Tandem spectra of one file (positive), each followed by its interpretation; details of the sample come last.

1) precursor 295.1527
low abundance, <8%: 81.070 [C6H9+], 83.049 [C5H7O+], 93.070 [C7H9+], 95.049 [C6H7O+], 119.085 [C9H11+], 121.101, 135.081 [C9H11O+], 137.096 [C9H13O+], 145.101 [C11H13+], 147.081 [C10H11O+], 147.117 [C11H15+], 149.096 [C10H13O+], 151.075 [C9H11O2+], 161.096 [C11H13O+], 171.116 [C13H15+], 173.096 [C12H13O+], 175.112 [C12H15O+], 177.091 [C11H13O2+], 189.091 [C12H13O2+], 189.127 [C13H17O+], 203.107 [C13H15O2+], 203.143 [C14H19O+], 213.128, 217.086, 219.058, 221.117 [C13H17O3+], 231.102, 235.132 [C14H19O3+], 249.149, 259.133
less abundant, 8-33%: 107.086 [C8H11+], 133.101 [C10H13+], 217.122 [C14H17O2+], 231.138, 277.143
abundant, >33%: 295.152 [C14H24NaO5+ (precursor)]
Tentative composition C14H24NaO5+. Another ion of the same compound would help confirm this. Estimated probability 0.78. RT = 299 s

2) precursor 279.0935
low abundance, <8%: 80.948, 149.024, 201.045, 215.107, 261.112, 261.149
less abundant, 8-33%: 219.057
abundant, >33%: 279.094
Tentative composition C18H16OP+. A better scan would help confirm this. RT = 254 s

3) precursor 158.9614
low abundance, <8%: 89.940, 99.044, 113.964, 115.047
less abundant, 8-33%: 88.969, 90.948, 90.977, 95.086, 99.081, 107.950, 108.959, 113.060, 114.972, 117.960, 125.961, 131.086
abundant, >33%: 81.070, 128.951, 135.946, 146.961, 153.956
Reads as inorganic or metal-containing ion. Estimated probability 0.80. RT = 97 s

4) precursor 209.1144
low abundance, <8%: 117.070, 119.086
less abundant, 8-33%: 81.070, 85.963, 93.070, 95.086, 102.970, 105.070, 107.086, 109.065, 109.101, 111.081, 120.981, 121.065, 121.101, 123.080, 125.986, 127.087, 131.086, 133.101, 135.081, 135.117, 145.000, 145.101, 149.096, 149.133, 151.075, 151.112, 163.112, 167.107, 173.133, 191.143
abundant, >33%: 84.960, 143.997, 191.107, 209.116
Tentative composition C10H18NaO3+. RT = 284 s

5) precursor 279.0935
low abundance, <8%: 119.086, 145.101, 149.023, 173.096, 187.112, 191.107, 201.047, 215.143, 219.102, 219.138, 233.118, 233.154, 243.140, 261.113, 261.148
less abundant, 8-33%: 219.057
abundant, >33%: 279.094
Tentative composition C18H16OP+. A better scan would help confirm this. RT = 290 s

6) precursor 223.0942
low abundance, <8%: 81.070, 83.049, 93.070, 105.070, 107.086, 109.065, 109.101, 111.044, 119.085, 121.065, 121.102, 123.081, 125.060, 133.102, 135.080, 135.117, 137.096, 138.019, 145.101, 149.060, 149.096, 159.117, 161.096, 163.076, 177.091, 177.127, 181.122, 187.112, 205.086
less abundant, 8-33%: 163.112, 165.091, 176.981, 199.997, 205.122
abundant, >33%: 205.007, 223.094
Likely formula C10H16O4 ([M+Na]+, ion C10H16NaO4+). RT = 205 s

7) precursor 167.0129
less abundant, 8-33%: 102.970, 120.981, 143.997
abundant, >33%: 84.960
Reads as inorganic or metal-containing ion. Estimated probability 0.80. RT = 108 s

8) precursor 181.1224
low abundance, <8%: 93.070 [C7H9+], 107.086 [C8H11+], 109.065 [C7H9O+], 123.080 [C8H11O+], 135.117 [C10H15+], 145.101 [C11H13+]
less abundant, 8-33%: 95.049 [C6H7O+], 121.101, 163.112 [C11H15O+], 181.122 [C11H17O2+ (precursor)]
abundant, >33%: 79.054 [C6H7+], 105.034, 123.044 [C7H7O2+]
Likely formula C11H16O2 ([M+H]+, ion C11H17O2+). Estimated probability 0.77. RT = 287 s

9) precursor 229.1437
low abundance, <8%: 91.054 [C7H7+], 95.086 [C7H11+], 107.085 [C8H11+], 121.101, 123.117 [C9H15+], 133.101 [C10H13+], 149.097 [C10H13O+], 151.112 [C10H15O+], 157.101 [C12H13+]
less abundant, 8-33%: 81.070 [C6H9+], 105.070 [C8H9+], 109.101 [C8H13+], 119.086 [C9H11+], 137.096 [C9H13O+], 165.091 [C10H13O2+], 175.112 [C12H15O+], 211.133 [C12H19O3+], 229.143 [C12H21O4+ (precursor)]
abundant, >33%: 147.117 [C11H15+], 165.128 [C11H17O+], 193.123 [C12H17O2+]
Tentatively the lipid FA 12:2;O2 (C12H20O4, [M+H]+). Estimated probability 0.53. RT = 301 s

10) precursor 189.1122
low abundance, <8%: 93.070 [C7H9+], 121.065 [C8H9O+], 129.091 [C7H13O2+]
less abundant, 8-33%: 139.075 [C8H11O2+], 143.107 [C8H15O2+], 157.086 [C8H13O3+], 189.113 [C9H17O4+ (precursor)]
abundant, >33%: 83.086 [C6H11+], 111.081 [C7H11O+]
[M+H]+ of C9H16O4; a weak lead is Suberic acid monomethyl ester, COC(=O)CCCCCCC(=O)O or something close to it. Estimated probability 0.51. RT = 223 s.
Candidates for C9H16O4 [M+H]+, with the chance of each: Suberic acid monomethyl ester, COC(=O)CCCCCCC(=O)O 0.35; Azelaic acid, O=C(O)CCCCCCCC(=O)O 0.10; something else 0.55

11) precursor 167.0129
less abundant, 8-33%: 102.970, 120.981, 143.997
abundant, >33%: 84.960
Reads as inorganic or metal-containing ion. Estimated probability 0.80. RT = 129 s

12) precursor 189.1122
low abundance, <8%: 93.070 [C7H9+], 113.060 [C6H9O2+], 125.096 [C8H13O+], 129.091 [C7H13O2+]
less abundant, 8-33%: 139.075 [C8H11O2+], 143.107 [C8H15O2+], 157.086 [C8H13O3+], 189.112 [C9H17O4+ (precursor)]
abundant, >33%: 83.086 [C6H11+], 111.081 [C7H11O+]
[M+H]+ of C9H16O4; a weak lead is Suberic acid monomethyl ester, COC(=O)CCCCCCC(=O)O or something close to it. Estimated probability 0.51. RT = 245 s.
Candidates for C9H16O4 [M+H]+, with the chance of each: Suberic acid monomethyl ester, COC(=O)CCCCCCC(=O)O 0.35; Azelaic acid, O=C(O)CCCCCCCC(=O)O 0.10; something else 0.55

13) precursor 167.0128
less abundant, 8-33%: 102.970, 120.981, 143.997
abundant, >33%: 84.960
Reads as inorganic or metal-containing ion. Estimated probability 0.80. RT = 256 s

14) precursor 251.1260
low abundance, <8%: 85.029 [C4H5O2+], 93.070 [C7H9+], 95.049 [C6H7O+], 97.065 [C6H9O+], 99.044 [C5H7O2+], 105.070 [C8H9+], 107.086 [C8H11+], 109.065 [C7H9O+], 111.044 [C6H7O2+], 119.086 [C9H11+], 121.101, 123.080 [C8H11O+], 125.060 [C7H9O2+], 133.101 [C10H13+], 135.081 [C9H11O+], 137.096 [C9H13O+], 145.101 [C11H13+], 147.080 [C10H11O+], 149.060 [C9H9O2+], 149.096 [C10H13O+], 151.076 [C9H11O2+], 159.081 [C11H11O+], 159.117 [C12H15+], 163.075 [C10H11O2+], 163.112 [C11H15O+], 173.096 [C12H13O+], 175.112 [C12H15O+], 177.091 [C11H13O2+], 187.112, 191.106 [C12H15O2+], 215.106, 215.143, 233.153
less abundant, 8-33%: 205.122, 233.117
abundant, >33%: 251.126 [C12H20NaO4+ (precursor)]
Likely formula C12H20O4 ([M+Na]+, ion C12H20NaO4+). Estimated probability 0.75. RT = 263 s

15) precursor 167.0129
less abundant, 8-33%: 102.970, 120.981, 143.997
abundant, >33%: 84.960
Reads as inorganic or metal-containing ion. Estimated probability 0.80. RT = 219 s

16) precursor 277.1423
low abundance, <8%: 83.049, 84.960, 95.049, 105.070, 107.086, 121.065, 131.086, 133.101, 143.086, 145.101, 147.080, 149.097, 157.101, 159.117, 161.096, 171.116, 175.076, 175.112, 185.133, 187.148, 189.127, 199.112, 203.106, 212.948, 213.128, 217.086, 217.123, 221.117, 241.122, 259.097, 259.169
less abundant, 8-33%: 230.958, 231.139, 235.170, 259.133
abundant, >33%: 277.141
Neutral losses: H2O to 259.133, C5H8O4 to 145.101. Low-mass fragments fit 161.096 C11H13O+, 159.117 C12H15+, 157.101 C12H13+, 145.101 C11H13+, 143.086 C11H11+, 133.101 C10H13+, 131.086 C10H11+, 121.065 C8H9O+, 107.086 C8H11+, 105.070 C8H9+, 95.049 C6H7O+, 83.049 C5H7O+. No formula scored well. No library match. RT = 296 s

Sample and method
Source given for the study: environmental samples
Instrument: Q Exactive
Study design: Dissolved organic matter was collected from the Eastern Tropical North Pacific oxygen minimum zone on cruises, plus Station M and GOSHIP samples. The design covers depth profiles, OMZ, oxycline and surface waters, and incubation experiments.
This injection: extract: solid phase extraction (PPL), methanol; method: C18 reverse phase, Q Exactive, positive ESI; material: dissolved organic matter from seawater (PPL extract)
Project: Lab ETNP 2017 and 2018
